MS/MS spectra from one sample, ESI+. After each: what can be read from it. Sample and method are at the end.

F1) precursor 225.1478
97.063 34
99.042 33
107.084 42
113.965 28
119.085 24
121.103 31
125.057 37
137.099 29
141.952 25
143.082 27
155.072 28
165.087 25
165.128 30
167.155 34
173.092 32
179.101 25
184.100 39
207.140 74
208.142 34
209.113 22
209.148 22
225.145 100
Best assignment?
By mass alone: 167.155 C10H19N2+, 165.128 C11H17O+, 119.085 C9H11+. No confident formula. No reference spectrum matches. Eluted at 3.3 min.

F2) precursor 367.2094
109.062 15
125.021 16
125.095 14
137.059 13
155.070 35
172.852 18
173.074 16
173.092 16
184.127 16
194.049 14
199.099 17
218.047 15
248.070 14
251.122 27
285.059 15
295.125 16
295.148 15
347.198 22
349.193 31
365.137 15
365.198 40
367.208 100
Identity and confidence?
Best ion formula, uncertain: C18H32NaO6+. This spectrum alone may not be enough to confirm it. Eluted at 3.4 min.

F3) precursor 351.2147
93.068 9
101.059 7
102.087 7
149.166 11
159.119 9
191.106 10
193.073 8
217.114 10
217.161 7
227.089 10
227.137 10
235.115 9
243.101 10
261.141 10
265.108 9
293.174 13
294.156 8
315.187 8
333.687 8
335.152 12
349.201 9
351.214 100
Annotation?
Best ion formula, uncertain: C18H32NaO5+. This spectrum alone may not be enough to confirm it. Eluted at 3.5 min.

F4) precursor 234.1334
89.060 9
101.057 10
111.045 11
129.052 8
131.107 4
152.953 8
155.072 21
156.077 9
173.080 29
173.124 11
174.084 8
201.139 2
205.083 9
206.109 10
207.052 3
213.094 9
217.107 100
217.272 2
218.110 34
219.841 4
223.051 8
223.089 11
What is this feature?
Ion formula C10H20NO5+; adduct and structure open. A better scan would help confirm this. (p = 0.94). Eluted at 3.2 min.
Fragment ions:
m/z 89.060 C4H9O2+
m/z 131.107 C7H15O2+
m/z 173.080 C8H13O4+ loss of C2H7NO
m/z 217.107 C10H17O5+ loss of NH3

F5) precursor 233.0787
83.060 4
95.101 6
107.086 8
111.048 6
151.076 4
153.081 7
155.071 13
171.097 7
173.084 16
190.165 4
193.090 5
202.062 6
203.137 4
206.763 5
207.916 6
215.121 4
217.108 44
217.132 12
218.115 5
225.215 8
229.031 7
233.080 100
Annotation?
Best ion formula, uncertain: C11H14NaO4+. This ion alone may not settle the call. Eluted at 3.3 min.

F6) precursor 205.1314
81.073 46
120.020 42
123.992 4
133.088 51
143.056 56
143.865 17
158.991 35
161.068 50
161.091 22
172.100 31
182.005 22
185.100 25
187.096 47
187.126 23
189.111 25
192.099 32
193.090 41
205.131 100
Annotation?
Ion formula C10H18N2NaO+; adduct and structure open. This ion alone may not settle the call. Much of the strong signal is not assigned to this ion. Eluted at 3.3 min.

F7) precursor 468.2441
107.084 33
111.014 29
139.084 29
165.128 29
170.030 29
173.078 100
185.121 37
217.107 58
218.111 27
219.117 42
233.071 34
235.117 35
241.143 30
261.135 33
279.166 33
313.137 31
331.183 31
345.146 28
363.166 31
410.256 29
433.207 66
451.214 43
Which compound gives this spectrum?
Mass differences fit H2O + NH3 to 433.207. By mass alone: 165.128 C11H17O+. No confident formula. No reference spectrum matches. Eluted at 3.4 min.

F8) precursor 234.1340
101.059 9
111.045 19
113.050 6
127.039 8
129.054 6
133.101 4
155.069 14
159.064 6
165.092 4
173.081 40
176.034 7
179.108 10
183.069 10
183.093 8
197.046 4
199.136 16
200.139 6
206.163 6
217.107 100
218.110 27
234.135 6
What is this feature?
Ion formula C10H20NO5+; adduct and structure open. A better scan would help confirm this. (p = 0.96). Eluted at 3.2 min.
Fragment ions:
m/z 101.059 C5H9O2+
m/z 111.045 C6H7O2+
m/z 127.039 C6H7O3+
m/z 129.054 C6H9O3+
m/z 155.069 C8H11O3+ loss of C2H9NO2
m/z 173.081 C8H13O4+ loss of C2H7NO
m/z 217.107 C10H17O5+ loss of NH3
m/z 234.135 C10H20NO5+ (precursor)

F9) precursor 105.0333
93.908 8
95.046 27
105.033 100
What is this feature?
Ion formula C7H5O+; adduct and structure open. Possibly formed in the source. Eluted at 3.3 min.

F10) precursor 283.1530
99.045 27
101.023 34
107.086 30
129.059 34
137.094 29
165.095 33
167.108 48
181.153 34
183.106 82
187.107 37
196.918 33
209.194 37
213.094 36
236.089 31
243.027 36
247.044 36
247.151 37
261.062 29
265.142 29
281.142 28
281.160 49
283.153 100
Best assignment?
Best ion formula, uncertain: C15H23O5+. A better scan would help confirm this. Much of the strong signal is not assigned to this ion. Eluted at 3.2 min.

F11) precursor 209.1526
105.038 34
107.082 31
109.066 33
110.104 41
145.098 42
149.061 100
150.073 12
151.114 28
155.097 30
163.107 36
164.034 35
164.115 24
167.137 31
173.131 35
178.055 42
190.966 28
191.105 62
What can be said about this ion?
Mass differences fit 2 H2O to 173.131. No confident formula. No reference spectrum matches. Eluted at 3.5 min.

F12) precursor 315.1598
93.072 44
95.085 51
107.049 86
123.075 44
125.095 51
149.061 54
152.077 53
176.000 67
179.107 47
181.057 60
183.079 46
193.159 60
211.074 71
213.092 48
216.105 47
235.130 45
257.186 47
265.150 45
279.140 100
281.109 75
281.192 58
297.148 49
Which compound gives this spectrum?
Likely formula C19H22O4 ([M+H]+, ion C19H23O4+). Much of the strong signal is not assigned to this ion. Eluted at 3.5 min.

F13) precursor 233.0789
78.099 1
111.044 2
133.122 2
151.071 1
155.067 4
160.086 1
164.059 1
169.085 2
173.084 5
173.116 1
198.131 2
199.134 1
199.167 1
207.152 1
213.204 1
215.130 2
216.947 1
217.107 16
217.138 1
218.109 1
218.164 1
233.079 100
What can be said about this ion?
Ion formula C11H14NaO4+; adduct and structure open. Possibly formed in the source. Eluted at 3.3 min.

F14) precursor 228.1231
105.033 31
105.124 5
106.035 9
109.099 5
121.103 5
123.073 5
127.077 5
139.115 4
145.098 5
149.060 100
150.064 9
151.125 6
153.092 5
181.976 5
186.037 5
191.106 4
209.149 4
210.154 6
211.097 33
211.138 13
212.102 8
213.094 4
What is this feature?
[M+NH4]+ of C11H14O4, probably 2-(2-Hydroxyethoxy)ethyl benzoate, O=C(OCCOCCO)c1ccccc1. Likely class: Benzene and substituted derivatives. A better scan would help confirm this. (p = 0.71). Eluted at 3.3 min.
Structure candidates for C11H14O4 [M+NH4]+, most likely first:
0.71 2-(2-Hydroxyethoxy)ethyl benzoate, O=C(OCCOCCO)c1ccccc1
0.29 none of these
Fragment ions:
m/z 105.033 C7H5O+ benzoyl
m/z 149.060 C9H9O2+ (*CCOC(=O)c1ccccc1)
m/z 211.097 C11H15O4+ loss of NH3

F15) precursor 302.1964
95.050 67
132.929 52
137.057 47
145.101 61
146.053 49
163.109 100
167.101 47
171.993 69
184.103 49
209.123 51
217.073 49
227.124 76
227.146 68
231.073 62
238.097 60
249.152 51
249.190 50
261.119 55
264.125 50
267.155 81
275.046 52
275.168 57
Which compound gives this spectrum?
Best ion formula, uncertain: C15H28NO5+. A better scan would help confirm this. Much of the strong signal is not assigned to this ion. Eluted at 3.3 min.

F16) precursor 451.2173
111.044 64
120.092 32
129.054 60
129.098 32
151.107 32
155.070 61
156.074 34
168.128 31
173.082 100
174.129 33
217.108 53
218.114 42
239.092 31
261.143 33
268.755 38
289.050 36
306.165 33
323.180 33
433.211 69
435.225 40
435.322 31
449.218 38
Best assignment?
Best ion formula, uncertain: C20H35O11+. Eluted at 3.5 min.

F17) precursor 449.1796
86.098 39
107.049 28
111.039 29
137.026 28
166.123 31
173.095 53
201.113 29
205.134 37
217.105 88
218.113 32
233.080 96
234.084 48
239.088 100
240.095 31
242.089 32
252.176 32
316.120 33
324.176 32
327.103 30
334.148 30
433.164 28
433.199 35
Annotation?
By mass alone: 166.123 C10H16NO+, 107.049 C7H7O+. No confident formula. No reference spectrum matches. Eluted at 3.3 min.

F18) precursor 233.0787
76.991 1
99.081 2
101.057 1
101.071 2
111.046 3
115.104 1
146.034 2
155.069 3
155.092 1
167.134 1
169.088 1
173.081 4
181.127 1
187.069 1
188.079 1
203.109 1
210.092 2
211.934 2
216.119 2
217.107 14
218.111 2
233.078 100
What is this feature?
Best ion formula, uncertain: C11H14NaO4+. Possibly formed in the source. Eluted at 3.3 min.

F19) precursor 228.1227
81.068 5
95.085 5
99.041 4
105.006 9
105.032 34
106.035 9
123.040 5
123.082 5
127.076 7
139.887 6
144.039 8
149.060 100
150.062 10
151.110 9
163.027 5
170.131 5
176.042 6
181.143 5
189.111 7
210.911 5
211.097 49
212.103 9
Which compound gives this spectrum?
[M+NH4]+ of C11H14O4, probably 2-(2-Hydroxyethoxy)ethyl benzoate, O=C(OCCOCCO)c1ccccc1. Likely class: Benzene and substituted derivatives. A better scan would help confirm this. (p = 0.71). Eluted at 3.3 min.
Structure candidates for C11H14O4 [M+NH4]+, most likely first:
0.71 2-(2-Hydroxyethoxy)ethyl benzoate, O=C(OCCOCCO)c1ccccc1
0.29 none of these
Fragment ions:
m/z 95.085 C7H11+
m/z 105.032 C7H5O+ benzoyl
m/z 149.060 C9H9O2+ (*CCOC(=O)c1ccccc1)
m/z 211.097 C11H15O4+ loss of NH3

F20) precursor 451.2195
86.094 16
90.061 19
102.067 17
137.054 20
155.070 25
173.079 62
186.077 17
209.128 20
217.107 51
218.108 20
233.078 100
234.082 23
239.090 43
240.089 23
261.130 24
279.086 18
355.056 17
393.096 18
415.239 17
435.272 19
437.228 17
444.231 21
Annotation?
By mass alone: 155.070 C8H11O3+. No confident formula. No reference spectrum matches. Eluted at 3.4 min.

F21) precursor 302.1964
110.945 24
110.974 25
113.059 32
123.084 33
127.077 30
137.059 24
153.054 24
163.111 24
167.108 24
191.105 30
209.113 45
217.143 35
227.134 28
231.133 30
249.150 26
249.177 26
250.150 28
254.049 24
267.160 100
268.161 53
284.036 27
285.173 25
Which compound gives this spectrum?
Ion formula C15H28NO5+; adduct and structure open. Much of the strong signal is not assigned to this ion. Eluted at 3.3 min.

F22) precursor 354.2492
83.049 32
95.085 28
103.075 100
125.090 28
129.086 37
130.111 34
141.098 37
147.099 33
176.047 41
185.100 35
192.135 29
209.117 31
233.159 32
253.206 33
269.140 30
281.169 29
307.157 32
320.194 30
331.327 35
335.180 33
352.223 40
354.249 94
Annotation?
By mass alone: 95.085 C7H11+. No confident formula. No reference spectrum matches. Eluted at 3.5 min.

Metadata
Sample origin: Homo sapiens
Instrument: maXis
Method: C18 reverse phase, ESI positive, maXis
Extract: ethanol-water (1:1)
Clinical group: psoriasis
Material: skin swab
Data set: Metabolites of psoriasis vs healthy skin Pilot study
